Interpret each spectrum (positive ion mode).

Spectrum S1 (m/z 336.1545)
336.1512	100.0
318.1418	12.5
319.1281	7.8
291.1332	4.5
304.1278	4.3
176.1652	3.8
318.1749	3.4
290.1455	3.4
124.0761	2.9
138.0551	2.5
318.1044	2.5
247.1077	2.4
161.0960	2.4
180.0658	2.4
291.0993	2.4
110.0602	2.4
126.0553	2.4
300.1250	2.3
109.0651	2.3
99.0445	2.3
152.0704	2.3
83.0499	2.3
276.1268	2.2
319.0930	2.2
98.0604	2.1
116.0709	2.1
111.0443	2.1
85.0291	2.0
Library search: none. Formula: undetermined. Mass differences fit NH3 to 319.1281, CH4O to 304.1278, CH3NO to 291.1332. Low-mass fragments fit 152.0704 C8H10NO2+, 138.0551 C7H8NO2+, 126.0553 C6H8NO2+, 124.0761 C7H10NO+, 116.0709 C5H10NO2+, 111.0443 C6H7O2+, 110.0602 C6H8NO+, 109.0651 C7H9O+, 99.0445 C5H7O2+, 98.0604 C5H8NO+. Retention 3.3 min.

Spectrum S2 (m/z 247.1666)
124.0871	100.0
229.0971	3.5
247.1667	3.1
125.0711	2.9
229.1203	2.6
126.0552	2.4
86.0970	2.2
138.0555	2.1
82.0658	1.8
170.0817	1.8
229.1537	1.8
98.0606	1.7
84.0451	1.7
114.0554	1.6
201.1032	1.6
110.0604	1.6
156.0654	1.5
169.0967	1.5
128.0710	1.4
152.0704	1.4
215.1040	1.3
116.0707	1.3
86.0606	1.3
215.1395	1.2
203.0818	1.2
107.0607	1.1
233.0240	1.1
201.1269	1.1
The ion at 124.0871 would be the monomer if this is a proton-bound dimer. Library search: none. Formula candidates: C12H19N6+, score 0.22. Low-mass fragments fit 124.0871 C6H10N3+. Retention 1.0 min.

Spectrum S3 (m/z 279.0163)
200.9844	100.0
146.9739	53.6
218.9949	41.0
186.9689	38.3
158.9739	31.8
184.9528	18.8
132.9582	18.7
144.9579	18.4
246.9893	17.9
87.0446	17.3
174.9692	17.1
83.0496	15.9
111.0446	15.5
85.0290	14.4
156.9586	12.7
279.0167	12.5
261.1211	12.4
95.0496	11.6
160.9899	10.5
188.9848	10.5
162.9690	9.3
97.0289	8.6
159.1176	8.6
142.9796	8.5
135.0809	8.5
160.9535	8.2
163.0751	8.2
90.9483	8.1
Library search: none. Formula: undetermined. Mass differences fit C2H4O2 to 218.9949, C5H8O4 to 146.9739, C6H10O4 to 132.9582. Low-mass fragments fit 111.0446 C6H7O2+, 97.0289 C5H5O2+, 95.0496 C6H7O+, 87.0446 C4H7O2+, 85.0290 C4H5O2+, 83.0496 C5H7O+. Retention 1.5 min.

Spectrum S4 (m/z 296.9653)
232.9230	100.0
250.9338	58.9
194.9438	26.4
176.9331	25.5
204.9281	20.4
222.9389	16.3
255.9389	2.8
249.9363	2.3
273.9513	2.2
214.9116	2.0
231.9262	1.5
Reads as inorganic or metal-containing ion. Retention 0.9 min.

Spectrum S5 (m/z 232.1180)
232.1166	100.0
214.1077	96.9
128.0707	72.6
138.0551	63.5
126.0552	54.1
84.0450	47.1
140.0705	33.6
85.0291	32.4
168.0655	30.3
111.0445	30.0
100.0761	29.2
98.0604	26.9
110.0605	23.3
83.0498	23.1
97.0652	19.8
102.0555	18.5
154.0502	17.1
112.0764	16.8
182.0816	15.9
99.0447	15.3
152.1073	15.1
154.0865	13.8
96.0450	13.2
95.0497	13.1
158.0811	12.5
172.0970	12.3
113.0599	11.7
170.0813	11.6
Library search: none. Formula: undetermined. Mass differences fit H2O to 214.1077, C2H4O2 to 172.0970, C5H8O4 to 100.0761. Low-mass fragments fit 172.0970 C8H14NO3+, 170.0813 C8H12NO3+, 158.0811 C7H12NO3+, 154.0865 C8H12NO2+, 152.1073 C9H14NO+, 140.0705 C7H10NO2+, 128.0707 C6H10NO2+, 126.0552 C6H8NO2+, 113.0599 C6H9O2+, 111.0445 C6H7O2+, 110.0605 C6H8NO+, 102.0555 C4H8NO2+, 100.0761 C5H10NO+, 99.0447 C5H7O2+, 98.0604 C5H8NO+, 97.0652 C6H9O+, 96.0450 C5H6NO+, 95.0497 C6H7O+, 84.0450 C4H6NO+. Possible markers: 84.0450 (glutamate or glutamine fragment). Retention 2.5 min.

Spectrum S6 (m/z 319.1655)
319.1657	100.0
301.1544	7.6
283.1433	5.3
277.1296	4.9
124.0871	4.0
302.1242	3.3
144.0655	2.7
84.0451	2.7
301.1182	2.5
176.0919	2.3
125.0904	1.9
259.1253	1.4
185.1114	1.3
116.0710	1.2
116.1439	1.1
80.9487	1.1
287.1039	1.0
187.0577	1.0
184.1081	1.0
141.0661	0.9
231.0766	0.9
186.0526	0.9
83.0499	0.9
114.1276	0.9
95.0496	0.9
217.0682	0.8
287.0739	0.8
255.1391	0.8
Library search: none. Formula: undetermined. Mass differences fit H2O to 301.1544. Low-mass fragments fit 144.0655 C6H10NO3+, 141.0661 C6H9N2O2+, 124.0871 C6H10N3+, 116.1439 C7H18N+, 116.0710 C5H10NO2+, 114.1276 C7H16N+, 95.0496 C6H7O+. Retention 1.1 min.

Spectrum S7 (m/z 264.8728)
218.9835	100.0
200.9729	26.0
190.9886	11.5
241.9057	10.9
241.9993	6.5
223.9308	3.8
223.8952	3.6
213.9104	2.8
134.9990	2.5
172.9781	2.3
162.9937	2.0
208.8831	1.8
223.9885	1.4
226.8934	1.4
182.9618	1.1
Reads as inorganic or metal-containing ion. Retention 0.9 min.

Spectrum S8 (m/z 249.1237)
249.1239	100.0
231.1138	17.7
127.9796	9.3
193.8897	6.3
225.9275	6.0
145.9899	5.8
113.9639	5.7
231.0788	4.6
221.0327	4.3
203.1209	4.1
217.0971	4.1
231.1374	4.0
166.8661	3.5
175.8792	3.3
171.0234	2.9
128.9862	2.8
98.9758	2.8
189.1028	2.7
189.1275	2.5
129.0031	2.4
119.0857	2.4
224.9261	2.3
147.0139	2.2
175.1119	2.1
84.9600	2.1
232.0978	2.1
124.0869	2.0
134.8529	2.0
Ion formula C13H17N2O3+; adduct and structure open. A better scan would help confirm this. Retention 1.1 min.

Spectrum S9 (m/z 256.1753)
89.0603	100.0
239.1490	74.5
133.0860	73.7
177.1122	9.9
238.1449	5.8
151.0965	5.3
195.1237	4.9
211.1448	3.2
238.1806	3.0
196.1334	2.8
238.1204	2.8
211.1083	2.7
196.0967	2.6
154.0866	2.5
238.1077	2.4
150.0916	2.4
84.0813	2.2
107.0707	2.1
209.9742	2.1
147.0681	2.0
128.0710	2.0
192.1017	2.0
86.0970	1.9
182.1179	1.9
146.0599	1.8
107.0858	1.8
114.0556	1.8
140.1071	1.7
[M+NH4]+ of C10H22O6, probably pentaethylene glycol, OCCOCCOCCOCCOCCO. Likely class: Organooxygen compounds. Retention 3.1 min.
Fragment ions: 89.0603 C4H9O2+ (*CCOCCO); 151.0965 C6H15O4+ (*OCCOCCOCCO); 177.1122 C8H17O4+ (*CCOCCOCCOCCO); 195.1237 C8H19O5+ (*OCCOCCOCCOCCO); 239.1490 C10H23O6+ (NH3 lost)
Structure candidates for C10H22O6 [M+NH4]+, most likely first: 90% pentaethylene glycol, OCCOCCOCCOCCOCCO; 10% something else

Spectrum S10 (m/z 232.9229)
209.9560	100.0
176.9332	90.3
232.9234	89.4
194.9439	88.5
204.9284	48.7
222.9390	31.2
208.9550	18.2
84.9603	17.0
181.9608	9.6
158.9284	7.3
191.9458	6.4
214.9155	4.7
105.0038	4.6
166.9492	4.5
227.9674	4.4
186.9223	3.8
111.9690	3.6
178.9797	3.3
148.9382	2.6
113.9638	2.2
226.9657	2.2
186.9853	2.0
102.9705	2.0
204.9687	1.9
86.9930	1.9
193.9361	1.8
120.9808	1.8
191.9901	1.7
Reads as inorganic or metal-containing ion. Retention 0.9 min.

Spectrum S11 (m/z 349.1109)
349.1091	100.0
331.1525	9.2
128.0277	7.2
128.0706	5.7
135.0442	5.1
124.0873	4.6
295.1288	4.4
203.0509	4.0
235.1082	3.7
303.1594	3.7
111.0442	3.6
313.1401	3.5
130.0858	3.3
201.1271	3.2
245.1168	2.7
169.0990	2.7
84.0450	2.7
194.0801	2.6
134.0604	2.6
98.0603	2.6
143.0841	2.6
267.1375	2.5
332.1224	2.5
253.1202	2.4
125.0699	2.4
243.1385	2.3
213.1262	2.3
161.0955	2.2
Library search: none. Formula: undetermined. Low-mass fragments fit 128.0706 C6H10NO2+, 124.0873 C6H10N3+, 111.0442 C6H7O2+, 98.0603 C5H8NO+. Retention 1.3 min.

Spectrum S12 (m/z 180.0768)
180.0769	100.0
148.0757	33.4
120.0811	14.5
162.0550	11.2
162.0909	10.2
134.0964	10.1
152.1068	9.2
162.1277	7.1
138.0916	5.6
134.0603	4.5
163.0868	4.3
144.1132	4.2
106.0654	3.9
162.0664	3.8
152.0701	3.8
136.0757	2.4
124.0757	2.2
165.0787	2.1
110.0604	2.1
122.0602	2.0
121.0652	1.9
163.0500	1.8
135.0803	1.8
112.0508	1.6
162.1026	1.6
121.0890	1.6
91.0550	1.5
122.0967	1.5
Tentative composition C8H10N3O2+. Retention 2.7 min.

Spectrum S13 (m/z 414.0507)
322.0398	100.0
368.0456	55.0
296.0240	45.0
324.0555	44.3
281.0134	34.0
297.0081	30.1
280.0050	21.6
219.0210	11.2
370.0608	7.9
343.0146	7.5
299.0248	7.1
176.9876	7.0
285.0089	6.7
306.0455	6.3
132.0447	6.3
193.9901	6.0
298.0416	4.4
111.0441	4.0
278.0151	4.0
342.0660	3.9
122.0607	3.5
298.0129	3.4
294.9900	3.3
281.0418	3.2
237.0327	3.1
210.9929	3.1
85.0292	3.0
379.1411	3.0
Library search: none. Formula candidates: C18H18Cl2NO6+, score 0.28. Mass differences fit CH2O2 to 368.0456. Retention 2.5 min.

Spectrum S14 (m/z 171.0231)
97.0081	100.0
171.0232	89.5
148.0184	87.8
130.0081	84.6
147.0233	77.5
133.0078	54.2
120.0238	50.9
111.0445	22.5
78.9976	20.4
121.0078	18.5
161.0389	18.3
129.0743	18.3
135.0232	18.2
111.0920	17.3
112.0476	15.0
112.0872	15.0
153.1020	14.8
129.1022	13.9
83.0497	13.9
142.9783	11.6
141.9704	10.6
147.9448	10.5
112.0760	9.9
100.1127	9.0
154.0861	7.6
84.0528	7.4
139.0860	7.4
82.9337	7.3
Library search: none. Formula: undetermined. Low-mass fragments fit 111.0445 C6H7O2+, 83.0497 C5H7O+. Retention 1.5 min.

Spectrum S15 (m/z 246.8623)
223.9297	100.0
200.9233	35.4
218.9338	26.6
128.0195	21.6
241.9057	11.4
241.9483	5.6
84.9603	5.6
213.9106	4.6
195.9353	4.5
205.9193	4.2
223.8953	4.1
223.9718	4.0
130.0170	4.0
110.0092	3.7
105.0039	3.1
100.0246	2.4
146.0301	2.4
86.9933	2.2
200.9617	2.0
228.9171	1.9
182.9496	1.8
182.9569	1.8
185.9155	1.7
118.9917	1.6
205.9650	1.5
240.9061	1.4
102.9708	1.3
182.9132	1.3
Reads as inorganic or metal-containing ion. Retention 1.0 min.

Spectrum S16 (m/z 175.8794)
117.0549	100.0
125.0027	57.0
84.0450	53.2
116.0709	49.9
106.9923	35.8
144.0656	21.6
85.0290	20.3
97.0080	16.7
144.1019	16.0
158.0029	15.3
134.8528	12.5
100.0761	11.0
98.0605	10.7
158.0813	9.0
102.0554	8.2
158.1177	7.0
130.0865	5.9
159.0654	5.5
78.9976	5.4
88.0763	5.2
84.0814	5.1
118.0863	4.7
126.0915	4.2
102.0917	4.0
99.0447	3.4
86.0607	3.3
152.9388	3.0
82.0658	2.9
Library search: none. Formula: undetermined. Retention 1.0 min.

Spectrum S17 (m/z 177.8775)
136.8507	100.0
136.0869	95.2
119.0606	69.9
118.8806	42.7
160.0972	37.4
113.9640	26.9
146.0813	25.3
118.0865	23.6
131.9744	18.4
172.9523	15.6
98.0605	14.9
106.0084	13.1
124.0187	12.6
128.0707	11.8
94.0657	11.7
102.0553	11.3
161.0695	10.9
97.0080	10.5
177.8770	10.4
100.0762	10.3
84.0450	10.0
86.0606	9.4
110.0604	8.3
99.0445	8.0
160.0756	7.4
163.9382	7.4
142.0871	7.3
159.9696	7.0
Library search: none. Formula: undetermined. Retention 1.2 min.

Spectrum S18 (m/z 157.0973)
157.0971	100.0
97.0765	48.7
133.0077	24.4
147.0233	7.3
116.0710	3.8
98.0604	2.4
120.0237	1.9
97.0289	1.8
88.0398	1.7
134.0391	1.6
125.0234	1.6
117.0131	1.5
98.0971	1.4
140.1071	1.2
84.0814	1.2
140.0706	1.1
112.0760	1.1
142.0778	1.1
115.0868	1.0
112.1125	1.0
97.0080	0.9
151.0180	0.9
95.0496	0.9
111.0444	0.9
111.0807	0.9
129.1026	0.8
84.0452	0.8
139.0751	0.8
Tentative composition C7H13N2O2+. Retention 1.3 min.
Fragment ions: 97.0765 C5H9N2+ (C2H4O2 lost); 98.0604 C5H8NO+ (C2H5NO lost); 116.0710 C5H10NO2+ (C2H3N lost); 157.0971 C7H13N2O2+ (precursor)

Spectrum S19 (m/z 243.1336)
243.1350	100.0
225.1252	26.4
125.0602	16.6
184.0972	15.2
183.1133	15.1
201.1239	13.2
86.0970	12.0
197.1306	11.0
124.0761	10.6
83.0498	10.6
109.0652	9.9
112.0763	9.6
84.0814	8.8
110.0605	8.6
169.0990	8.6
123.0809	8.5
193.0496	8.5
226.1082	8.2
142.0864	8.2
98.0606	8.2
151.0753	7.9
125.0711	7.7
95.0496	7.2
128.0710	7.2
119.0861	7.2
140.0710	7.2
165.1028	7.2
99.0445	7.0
Tentative composition C11H19N2O4+. Retention 2.6 min.
Fragment ions: 83.0498 C5H7O+; 84.0814 C5H10N+; 86.0970 C5H12N+; 95.0496 C6H7O+; 98.0606 C5H8NO+; 99.0445 C5H7O2+; 109.0652 C7H9O+; 110.0605 C6H8NO+; 112.0763 C6H10NO+; 119.0861 C9H11+; 124.0761 C7H10NO+; 125.0602 C7H9O2+; 125.0711 C6H9N2O+; 128.0710 C6H10NO2+; 140.0710 C7H10NO2+; 142.0864 C7H12NO2+; 151.0753 C9H11O2+ (C2H8N2O2 lost); 165.1028 C9H13N2O+ (C2H6O3 lost); 183.1133 C9H15N2O2+ (C2H4O2 lost); 184.0972 C9H14NO3+ (C2H5NO lost); 201.1239 C9H17N2O3+ (C2H2O lost); 226.1082 C11H16NO4+ (NH3 lost); 243.1350 C11H19N2O4+ (precursor)

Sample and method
Source given for the study: environmental samples
MS platform: Q Exactive
Study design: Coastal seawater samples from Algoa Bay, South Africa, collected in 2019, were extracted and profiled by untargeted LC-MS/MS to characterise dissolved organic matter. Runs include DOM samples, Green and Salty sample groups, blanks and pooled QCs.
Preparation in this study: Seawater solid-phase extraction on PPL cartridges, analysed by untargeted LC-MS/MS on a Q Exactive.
Material: coastal sea water DOM
Extract: PPL solid-phase extraction
Title: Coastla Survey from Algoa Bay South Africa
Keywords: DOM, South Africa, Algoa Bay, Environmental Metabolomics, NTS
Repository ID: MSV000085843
